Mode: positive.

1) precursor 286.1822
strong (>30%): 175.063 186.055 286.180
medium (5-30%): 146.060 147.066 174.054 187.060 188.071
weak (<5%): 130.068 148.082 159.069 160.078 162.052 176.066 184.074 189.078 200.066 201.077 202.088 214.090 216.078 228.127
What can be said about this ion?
Probably not a sample metabolite as such: calcium adduct ion, CaC15H29NNa+. Estimated probability 0.79. Elutes at 8.3 min.

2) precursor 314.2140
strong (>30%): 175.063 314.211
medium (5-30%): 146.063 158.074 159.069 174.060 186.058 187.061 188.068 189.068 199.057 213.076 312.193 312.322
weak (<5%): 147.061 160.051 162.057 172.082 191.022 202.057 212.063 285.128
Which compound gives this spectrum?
Ion formula probably C20H28NO2+. This scan alone may not settle the call. Elutes at 8.4 min.

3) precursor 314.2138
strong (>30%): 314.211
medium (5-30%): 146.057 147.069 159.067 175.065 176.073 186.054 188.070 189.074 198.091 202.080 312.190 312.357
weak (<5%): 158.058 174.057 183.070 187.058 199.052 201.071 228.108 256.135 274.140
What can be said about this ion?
Ion formula probably C20H28NO2+. This scan alone may not settle the call. Elutes at 8.4 min.

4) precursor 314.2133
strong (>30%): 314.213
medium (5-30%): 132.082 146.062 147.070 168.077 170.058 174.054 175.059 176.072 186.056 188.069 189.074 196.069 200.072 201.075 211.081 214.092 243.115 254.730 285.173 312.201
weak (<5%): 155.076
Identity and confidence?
Reads as metal adduct ion. Estimated probability 0.77. Elutes at 8.4 min.

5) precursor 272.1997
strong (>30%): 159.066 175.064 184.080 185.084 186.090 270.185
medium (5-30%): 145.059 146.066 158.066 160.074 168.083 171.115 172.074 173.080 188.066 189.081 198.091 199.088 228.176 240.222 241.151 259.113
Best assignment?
C18H26NO+; most likely C18H25NO as [M+H]+. No structure assigned. Elutes at 8.4 min.

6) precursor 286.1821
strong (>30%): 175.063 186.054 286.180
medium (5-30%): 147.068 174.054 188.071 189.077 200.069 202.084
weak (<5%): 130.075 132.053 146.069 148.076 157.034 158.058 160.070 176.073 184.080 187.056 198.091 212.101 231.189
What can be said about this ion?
Probably not a sample metabolite as such: calcium adduct ion, CaC15H29NNa+. Estimated probability 0.79. Elutes at 8.5 min.

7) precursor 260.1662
strong (>30%): 175.063 260.166 [precursor]
medium (5-30%): 133.055 146.056 147.066 176.076 186.063 189.087
weak (<5%): 106.041 118.066 [C8H8N+] 161.061 188.071 [C11H10NO2+] 191.089
Identity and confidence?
[M+H]+ of C16H21NO2; best candidate, uncertain: 2-heptyl-3-hydroxy-4(1H)-Quinolone, CCCCCCCc1nc2ccccc2c(O)c1O. Estimated probability 0.51. Elutes at 8.5 min.
Possible structures for C16H21NO2 [M+H]+ (probability): 2-heptyl-3-hydroxy-4(1H)-Quinolone, CCCCCCCc1nc2ccccc2c(O)c1O 51% | not listed 49%

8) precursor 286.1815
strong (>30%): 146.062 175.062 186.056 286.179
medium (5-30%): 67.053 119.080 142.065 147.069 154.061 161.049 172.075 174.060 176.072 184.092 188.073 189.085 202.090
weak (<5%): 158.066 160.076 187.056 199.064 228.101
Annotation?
Probably not a sample metabolite as such: calcium adduct ion, CaC15H29NNa+. Estimated probability 0.79. Elutes at 8.5 min.

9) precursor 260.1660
strong (>30%): 175.061 260.164 [precursor]
medium (5-30%): 104.048 [C7H6N+] 147.067 176.064 186.056 188.071 [C11H10NO2+] 258.149
weak (<5%): 133.051 134.060 [C8H8NO+] 146.059 [C9H8NO+] 159.065 162.053 [C9H8NO2+] 172.080 174.054 [C10H8NO2+] 187.053 237.945
What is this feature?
C16H22NO2+; most likely C16H21NO2 as [M+H]+. No structure assigned. Estimated probability 0.76. Elutes at 8.6 min.
Possible structures for C16H21NO2 [M+H]+ (probability): 2-heptyl-3-hydroxy-4(1H)-Quinolone, CCCCCCCc1nc2ccccc2c(O)c1O 38% | not listed 62%

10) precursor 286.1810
strong (>30%): 175.064 286.179 [precursor]
medium (5-30%): 131.059 146.055 147.067 154.061 176.061 186.055 [C11H8NO2+] 187.053 188.069 [C11H10NO2+] 192.082 199.097 200.061 202.094 214.083 222.911 237.091 284.205
weak (<5%): 189.064
Best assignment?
Ion formula probably C18H24NO2+. Estimated probability 0.61. Elutes at 8.6 min.

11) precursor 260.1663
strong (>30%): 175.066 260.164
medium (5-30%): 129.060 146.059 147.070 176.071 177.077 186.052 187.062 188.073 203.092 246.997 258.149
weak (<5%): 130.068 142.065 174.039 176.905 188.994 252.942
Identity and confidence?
[M+H]+ of C16H21NO2; best candidate, uncertain: 2-heptyl-3-hydroxy-4(1H)-Quinolone, CCCCCCCc1nc2ccccc2c(O)c1O. Elutes at 8.7 min.

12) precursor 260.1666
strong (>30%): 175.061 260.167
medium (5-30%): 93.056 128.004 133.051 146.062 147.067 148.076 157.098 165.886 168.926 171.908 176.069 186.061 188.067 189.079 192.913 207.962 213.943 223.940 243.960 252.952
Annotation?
Likely 2-heptyl-3-hydroxy-4(1H)-Quinolone, CCCCCCCc1nc2ccccc2c(O)c1O or a close isomer (C16H21NO2, [M+H]+). Elutes at 8.7 min.

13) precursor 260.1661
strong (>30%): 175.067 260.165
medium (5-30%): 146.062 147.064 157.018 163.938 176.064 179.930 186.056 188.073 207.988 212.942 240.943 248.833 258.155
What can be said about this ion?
C16H22NO2+; most likely C16H21NO2 as [M+H]+. No structure assigned. Elutes at 8.8 min.

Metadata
Species: Pseudomonas aeruginosa
MS platform: microTOF LC
Study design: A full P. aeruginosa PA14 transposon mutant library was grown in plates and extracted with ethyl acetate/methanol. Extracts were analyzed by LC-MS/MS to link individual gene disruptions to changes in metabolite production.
Strain: PA14
Extract: ethyl acetate/methanol
Genotype: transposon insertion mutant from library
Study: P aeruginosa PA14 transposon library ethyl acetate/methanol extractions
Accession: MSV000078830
